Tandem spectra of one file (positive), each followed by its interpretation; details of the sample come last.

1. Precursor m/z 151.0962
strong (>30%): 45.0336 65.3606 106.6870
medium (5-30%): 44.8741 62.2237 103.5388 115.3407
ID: The ion is C6H15O4+. A better scan would help confirm this. Much of the strong signal is not assigned to this ion. The spectrum may be mixed. RT = 1073 s Energy setting: 50.

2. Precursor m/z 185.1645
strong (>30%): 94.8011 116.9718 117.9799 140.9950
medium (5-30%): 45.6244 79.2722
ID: Reads as inorganic or metal-containing ion. A better scan would help confirm this. The spectrum may be mixed. RT = 1073 s Energy setting: 50.

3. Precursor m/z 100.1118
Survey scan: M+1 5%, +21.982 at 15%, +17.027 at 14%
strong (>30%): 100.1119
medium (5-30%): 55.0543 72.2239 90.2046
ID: The ion is C6H14N+. A better scan would help confirm this. RT = 1074 s Energy setting: 50.
Peaks:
m/z 100.1119 precursor
m/z 55.0543 C4H7+ loss of C2H7N

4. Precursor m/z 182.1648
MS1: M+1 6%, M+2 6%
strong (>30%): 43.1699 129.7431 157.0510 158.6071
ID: The ion is C10H20N3+. A better scan would help confirm this. Much of the strong signal is not assigned to this ion. RT = 1074 s Energy setting: 50.

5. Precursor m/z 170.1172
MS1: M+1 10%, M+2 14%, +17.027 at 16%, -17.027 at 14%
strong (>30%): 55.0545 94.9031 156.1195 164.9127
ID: Best ion formula, uncertain: C9H16NO2+. Much of the strong signal is not assigned to this ion. RT = 1074 s Energy setting: 50.

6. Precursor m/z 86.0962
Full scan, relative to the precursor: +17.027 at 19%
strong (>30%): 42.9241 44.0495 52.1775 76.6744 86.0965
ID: Best ion formula, uncertain: C5H12N+. May be an in-source fragment. RT = 1074 s Energy setting: 50.

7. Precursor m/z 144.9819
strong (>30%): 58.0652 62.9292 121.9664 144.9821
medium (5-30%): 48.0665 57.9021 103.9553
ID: Reads as inorganic or metal-containing ion. A better scan would help confirm this. The spectrum may be mixed. RT = 1074 s Energy setting: 50.

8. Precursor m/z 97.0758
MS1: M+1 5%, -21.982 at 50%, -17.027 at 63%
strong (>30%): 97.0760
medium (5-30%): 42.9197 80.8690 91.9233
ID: Best ion formula, uncertain: C5H9N2+. RT = 1074 s Energy setting: 50.

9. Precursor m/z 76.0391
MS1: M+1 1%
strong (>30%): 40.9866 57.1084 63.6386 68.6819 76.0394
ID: Best ion formula, uncertain: C2H6NO2+. A better scan would help confirm this. Much of the strong signal is not assigned to this ion. RT = 1074 s Energy setting: 50.

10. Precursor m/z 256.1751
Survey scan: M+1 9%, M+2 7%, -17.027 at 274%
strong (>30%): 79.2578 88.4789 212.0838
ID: Best ion formula, uncertain: C10H26NO6+. Another ion of the same compound would help confirm this. Much of the strong signal is not assigned to this ion. RT = 1074 s Energy setting: 50.

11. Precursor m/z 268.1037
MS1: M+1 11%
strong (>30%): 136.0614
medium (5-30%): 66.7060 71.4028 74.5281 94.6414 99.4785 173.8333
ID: The ion is C10H14N5O4+. A better scan would help confirm this. RT = 1075 s Energy setting: 50.
Chance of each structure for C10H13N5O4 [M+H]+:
2-(hydroxymethyl)-5-(2-imino-1H-purin-9-yl)oxolane-3,4-diol, N=c1nc2c(c[nH]1)ncn2C1OC(CO)C(O)C1O 14%
Adenosine, Nc1ncnc2c1ncn2C1OC(CO)C(O)C1O 5%
2-(6-aminopurin-9-yl)oxane-3,4,5-triol, Nc1ncnc2c1ncn2C1OCC(O)C(O)C1O 4%
not listed 77%
Peaks:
m/z 136.0614 C5H6N5+

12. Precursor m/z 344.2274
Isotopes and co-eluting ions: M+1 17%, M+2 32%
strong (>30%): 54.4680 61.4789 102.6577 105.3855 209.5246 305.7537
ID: Best ion formula, uncertain: C14H34NO8+. A better scan would help confirm this. Much of the strong signal is not assigned to this ion. RT = 1075 s Energy setting: 50.

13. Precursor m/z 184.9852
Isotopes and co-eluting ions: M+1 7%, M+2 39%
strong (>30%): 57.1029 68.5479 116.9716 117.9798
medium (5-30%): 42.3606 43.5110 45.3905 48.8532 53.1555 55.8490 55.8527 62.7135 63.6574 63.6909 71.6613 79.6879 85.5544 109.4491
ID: Reads as inorganic or metal-containing ion. A better scan would help confirm this. RT = 1075 s Energy setting: 50.

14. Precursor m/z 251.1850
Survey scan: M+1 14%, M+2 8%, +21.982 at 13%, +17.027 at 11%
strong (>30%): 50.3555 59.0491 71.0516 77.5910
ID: The ion is C12H27O5+. A better scan would help confirm this. Much of the strong signal is not assigned to this ion. RT = 1075 s Energy setting: 50.

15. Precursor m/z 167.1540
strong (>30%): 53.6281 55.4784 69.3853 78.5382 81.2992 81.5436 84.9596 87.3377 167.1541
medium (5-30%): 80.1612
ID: Best ion formula, uncertain: C10H19N2+. A better scan would help confirm this. Much of the strong signal is not assigned to this ion. The spectrum may be mixed. RT = 1076 s Energy setting: 50.

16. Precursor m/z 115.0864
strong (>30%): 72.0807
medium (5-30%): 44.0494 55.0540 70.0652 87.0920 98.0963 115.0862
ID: C5H11N2O+; most likely C5H10N2O as [M+H]+. No structure assigned. The spectrum may be mixed. RT = 1076 s Energy setting: 50.
Peaks:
m/z 115.0862 precursor
m/z 87.0920 C4H11N2+ loss of CO
m/z 72.0807 C4H10N+ loss of HNCO
m/z 70.0652 C4H8N+ loss of CH3NO
m/z 55.0540 C4H7+ loss of CH4N2O
m/z 44.0494 C2H6N+ loss of C3H5NO

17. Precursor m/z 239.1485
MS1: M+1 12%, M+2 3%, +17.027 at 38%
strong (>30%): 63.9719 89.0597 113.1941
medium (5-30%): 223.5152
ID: Tentatively pentaethylene glycol, OCCOCCOCCOCCOCCO (C10H22O6, [M+H]+). A better scan would help confirm this. RT = 1076 s Energy setting: 50.
Chance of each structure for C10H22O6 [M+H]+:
pentaethylene glycol, OCCOCCOCCOCCOCCO 55%
not listed 45%
Peaks:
m/z 89.0597 C4H9O2+

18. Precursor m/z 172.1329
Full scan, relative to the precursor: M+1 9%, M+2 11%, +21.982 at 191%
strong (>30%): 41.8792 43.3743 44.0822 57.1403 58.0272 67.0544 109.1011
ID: The ion is C9H18NO2+. Much of the strong signal is not assigned to this ion. RT = 1076 s Energy setting: 50.

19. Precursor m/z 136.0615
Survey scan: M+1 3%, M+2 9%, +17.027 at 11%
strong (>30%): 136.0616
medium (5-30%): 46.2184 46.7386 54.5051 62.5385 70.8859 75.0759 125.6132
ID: The ion is C5H6N5+. A better scan would help confirm this. RT = 1076 s Energy setting: 50.

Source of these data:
Instrument: Thermo Orbitrap Exploris 240
Run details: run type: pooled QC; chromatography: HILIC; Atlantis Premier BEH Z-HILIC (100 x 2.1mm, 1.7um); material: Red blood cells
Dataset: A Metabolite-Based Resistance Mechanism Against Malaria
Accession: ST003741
